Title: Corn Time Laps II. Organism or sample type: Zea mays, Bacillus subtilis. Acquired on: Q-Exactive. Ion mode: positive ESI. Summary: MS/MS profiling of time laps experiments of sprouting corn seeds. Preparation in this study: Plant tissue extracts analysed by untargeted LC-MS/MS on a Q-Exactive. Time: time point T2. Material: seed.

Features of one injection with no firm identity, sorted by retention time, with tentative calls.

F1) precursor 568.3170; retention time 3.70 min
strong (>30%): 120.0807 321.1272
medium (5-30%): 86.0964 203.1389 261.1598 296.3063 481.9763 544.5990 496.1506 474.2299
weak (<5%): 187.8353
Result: By mass alone: 120.0807 C8H10N+, 86.0964 C5H12N+. Commonly read as 120.0807 (phenylalanine immonium), 86.0964 (leucine or isoleucine immonium), though other structures fit. No confident formula. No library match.

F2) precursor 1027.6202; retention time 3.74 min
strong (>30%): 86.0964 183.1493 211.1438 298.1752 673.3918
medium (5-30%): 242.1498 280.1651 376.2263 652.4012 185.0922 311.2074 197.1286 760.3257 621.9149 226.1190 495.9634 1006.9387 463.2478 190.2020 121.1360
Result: Peaks explained: 242.1498 C11H20N3O3+, 211.1438 C11H19N2O2+, 183.1493 C10H19N2O+, 86.0964 C5H12N+. Best ion formula, uncertain: C51H83N10O12+.

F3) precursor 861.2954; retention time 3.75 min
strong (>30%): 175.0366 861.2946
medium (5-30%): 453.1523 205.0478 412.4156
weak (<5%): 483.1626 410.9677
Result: Fragments: 205.0478 C9H10NaO4+, 175.0366 C8H8NaO3+. Best ion formula, uncertain: C43H50NaO17+.

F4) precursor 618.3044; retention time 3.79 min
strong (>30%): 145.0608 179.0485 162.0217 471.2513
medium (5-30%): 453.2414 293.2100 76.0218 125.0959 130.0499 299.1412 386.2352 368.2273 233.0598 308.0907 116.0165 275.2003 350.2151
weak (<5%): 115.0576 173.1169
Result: Assigned ions: 162.0217 C5H8NO3S+, 145.0608 C5H9N2O3+. Best ion formula, uncertain: C28H48N3O10S+.

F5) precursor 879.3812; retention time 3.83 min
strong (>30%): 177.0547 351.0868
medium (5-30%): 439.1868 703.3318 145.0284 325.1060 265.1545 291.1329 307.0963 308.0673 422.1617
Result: C48H55N4O12+; most likely C48H54N4O12 as [M+H]+. No structure assigned. This scan alone may not settle the call.

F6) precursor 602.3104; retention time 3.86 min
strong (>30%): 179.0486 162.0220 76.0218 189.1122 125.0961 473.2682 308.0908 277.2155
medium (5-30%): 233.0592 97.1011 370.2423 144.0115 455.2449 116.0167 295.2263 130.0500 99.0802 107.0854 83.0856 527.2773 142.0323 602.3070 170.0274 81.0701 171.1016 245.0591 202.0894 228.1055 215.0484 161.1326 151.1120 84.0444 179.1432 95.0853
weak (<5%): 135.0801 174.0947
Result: Losses from the precursor: C5H7NO3 to 473.2682. C28H48N3O9S+; most likely C28H47N3O9S as [M+H]+. No structure assigned. Class: Carboxylic acids and derivatives.
Candidates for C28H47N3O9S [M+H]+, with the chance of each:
  CCCCCC(=O)CC(C=CCCCCCCCC(=O)O)SCC(NC(=O)CCC(N)C(=O)O)C(=O)NCC(=O)O (in silico): 6%
  CCCCCC=CC(CC(=O)CCCCCCCC(=O)O)SCC(NC(=O)CCC(N)C(=O)O)C(=O)NCC(=O)O (in silico): 6%
  not listed: 88%

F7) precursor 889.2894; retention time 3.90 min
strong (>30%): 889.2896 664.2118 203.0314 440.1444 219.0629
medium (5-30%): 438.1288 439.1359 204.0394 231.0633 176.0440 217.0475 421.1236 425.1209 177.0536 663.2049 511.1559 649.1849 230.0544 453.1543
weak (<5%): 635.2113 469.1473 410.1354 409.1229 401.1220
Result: C44H50NaO18+; most likely C44H50O18 as [M+Na]+. No structure assigned. Class: Furanoid lignans.
Candidates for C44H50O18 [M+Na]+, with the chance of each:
  COc1cc(C(=O)C(CO)Oc2c(OC)cc(C3OCC4C(c5cc(OC)c(OC(CO)C(=O)c6cc(OC)c(O)c(OC)c6)c(OC)c5)OCC34)cc2OC)cc(OC)c1O (in silico): 20%
  not listed: 80%

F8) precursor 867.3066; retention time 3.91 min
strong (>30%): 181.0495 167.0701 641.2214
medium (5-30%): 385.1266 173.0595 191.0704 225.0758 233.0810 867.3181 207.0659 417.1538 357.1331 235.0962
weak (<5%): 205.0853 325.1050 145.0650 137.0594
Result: C44H51O18+; most likely C44H50O18 as [M+H]+. No structure assigned.
Candidates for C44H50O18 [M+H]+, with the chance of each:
  COc1cc(C(=O)C(CO)Oc2c(OC)cc(C3OCC4C(c5cc(OC)c(OC(CO)C(=O)c6cc(OC)c(O)c(OC)c6)c(OC)c5)OCC34)cc2OC)cc(OC)c1O (in silico): 13%
  not listed: 87%

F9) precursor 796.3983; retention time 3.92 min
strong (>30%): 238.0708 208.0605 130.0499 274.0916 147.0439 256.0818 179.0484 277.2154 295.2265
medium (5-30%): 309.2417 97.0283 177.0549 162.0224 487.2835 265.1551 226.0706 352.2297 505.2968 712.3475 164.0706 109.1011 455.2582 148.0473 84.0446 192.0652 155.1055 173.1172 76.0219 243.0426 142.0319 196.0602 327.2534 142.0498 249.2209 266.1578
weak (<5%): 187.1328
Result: By mass alone: 142.0498 C6H8NO3+, 130.0499 C5H8NO3+, 109.1011 C8H13+, 84.0446 C4H6NO+. No confident formula. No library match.

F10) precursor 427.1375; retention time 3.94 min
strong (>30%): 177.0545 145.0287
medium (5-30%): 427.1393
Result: Best ion formula, uncertain: C23H23O8+. This scan alone may not settle the call.
Candidates, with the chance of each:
  Diferuloyl glycerol, COc1cc(C=CC(=O)OCC(O)COC(=O)C=Cc2ccc(O)c(OC)c2)ccc1O as [M+H-H2O]+: 17%
  COc1cc(C=CC(=O)C(CC(=O)O)=C(O)C=Cc2ccc(O)c(OC)c2)ccc1O as [M+H]+: 4%
  1,2-diferuloyl-glycerol, COc1cc(C=CC(=O)OCC(CO)OC(=O)C=Cc2ccc(O)c(OC)c2)ccc1O as [M+H-H2O]+: 3%
  not listed: 76%

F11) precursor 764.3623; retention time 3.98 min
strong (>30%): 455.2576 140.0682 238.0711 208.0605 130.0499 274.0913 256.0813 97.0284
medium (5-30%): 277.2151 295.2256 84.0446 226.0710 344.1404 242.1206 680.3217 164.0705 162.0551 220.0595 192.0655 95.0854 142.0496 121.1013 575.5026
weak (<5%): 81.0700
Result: By mass alone: 142.0496 C6H8NO3+, 130.0499 C5H8NO3+, 121.1013 C9H13+, 95.0854 C7H11+, 84.0446 C4H6NO+. Commonly read as 84.0446 (glutamate or glutamine fragment), though other structures fit. No confident formula. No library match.

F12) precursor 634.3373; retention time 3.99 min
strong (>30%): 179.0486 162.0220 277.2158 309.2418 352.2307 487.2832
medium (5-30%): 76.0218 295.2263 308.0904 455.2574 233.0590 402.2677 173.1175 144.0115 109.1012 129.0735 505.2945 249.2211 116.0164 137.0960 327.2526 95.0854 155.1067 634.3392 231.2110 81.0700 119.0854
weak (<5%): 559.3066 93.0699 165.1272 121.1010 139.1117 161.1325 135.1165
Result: Best ion formula, uncertain: C29H52N3O10S+.
Candidates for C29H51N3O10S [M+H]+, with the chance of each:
  CCCCCC(O)C(CC(=O)CCCCCCCCC(=O)OC)SCC(NC(=O)CCC(N)C(=O)O)C(=O)NCC(=O)O (in silico): 8%
  CCCCCCC(=O)CC(SCC(NC(=O)CCC(N)C(=O)O)C(=O)NCC(=O)O)C(O)CCCCCCCC(=O)OC (in silico): 4%
  not listed: 88%

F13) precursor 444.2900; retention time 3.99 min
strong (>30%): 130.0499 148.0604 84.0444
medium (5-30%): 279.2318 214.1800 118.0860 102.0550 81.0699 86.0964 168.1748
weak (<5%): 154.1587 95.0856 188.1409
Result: By mass alone: 130.0499 C5H8NO3+, 118.0860 C5H12NO2+, 102.0550 C4H8NO2+, 84.0444 C4H6NO+, 81.0699 C6H9+. Commonly read as 84.0444 (glutamate or glutamine fragment), though other structures fit. Candidate ion formulas, none certain: C22H42N3O4S+ 0.09. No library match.

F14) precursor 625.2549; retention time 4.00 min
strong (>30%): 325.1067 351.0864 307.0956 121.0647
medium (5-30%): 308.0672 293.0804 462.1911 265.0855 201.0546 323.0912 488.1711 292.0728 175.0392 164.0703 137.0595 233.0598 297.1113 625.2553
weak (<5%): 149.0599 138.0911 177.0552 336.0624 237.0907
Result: Peaks explained: 351.0864 C20H15O6+, 325.1067 C19H17O5+, 307.0956 C19H15O4+, 121.0647 C8H9O+. Likely Grossamide or its isomer, COc1cc(C2Oc3c(OC)cc(C=CC(=O)NCCc4ccc(O)cc4)cc3C2C(=O)NCCc2ccc(O)cc2)ccc1O or a close isomer (C36H36N2O8, [M+H]+). Class: 2-arylbenzofuran flavonoids.
Candidates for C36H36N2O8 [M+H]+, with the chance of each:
  Grossamide or its isomer, COc1cc(C2Oc3c(OC)cc(C=CC(=O)NCCc4ccc(O)cc4)cc3C2C(=O)NCCc2ccc(O)cc2)ccc1O: 36%
  COc1cc(C=C(C(=O)NCCc2ccc(O)cc2)C(=Cc2ccc(O)c(OC)c2)C(=O)NCCc2ccc(O)cc2)ccc1O: 5%
  COc1cc(O)cc(C2Oc3c(OC)cc(C=CC(=O)NCCc4ccc(O)cc4)cc3C2C(=O)NCCc2ccc(O)cc2)c1: 3%
  not listed: 56%

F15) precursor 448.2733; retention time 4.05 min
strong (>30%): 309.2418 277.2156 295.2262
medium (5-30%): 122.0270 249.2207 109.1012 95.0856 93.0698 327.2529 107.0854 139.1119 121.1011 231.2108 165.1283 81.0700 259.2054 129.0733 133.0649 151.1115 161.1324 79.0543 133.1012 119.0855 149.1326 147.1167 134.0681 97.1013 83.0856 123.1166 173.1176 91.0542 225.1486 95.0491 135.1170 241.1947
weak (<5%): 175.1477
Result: Assigned ions: 309.2418 C19H33O3+, 295.2262 C18H31O3+, 277.2156 C18H29O2+, 122.0270 C3H8NO2S+. Best ion formula, uncertain: C22H42NO6S+.

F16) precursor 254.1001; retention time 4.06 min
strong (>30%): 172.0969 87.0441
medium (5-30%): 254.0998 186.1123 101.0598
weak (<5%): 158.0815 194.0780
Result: [M+Na]+ of C10H17NO5; best candidate, uncertain: 2-[acetyl(2-acetyloxyethyl)amino]ethyl acetate, CC(=O)OCCN(CCOC(C)=O)C(C)=O. Class: Carboxylic acids and derivatives.
Candidates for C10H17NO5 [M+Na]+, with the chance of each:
  2-[acetyl(2-acetyloxyethyl)amino]ethyl acetate, CC(=O)OCCN(CCOC(C)=O)C(C)=O: 65%
  not listed: 35%
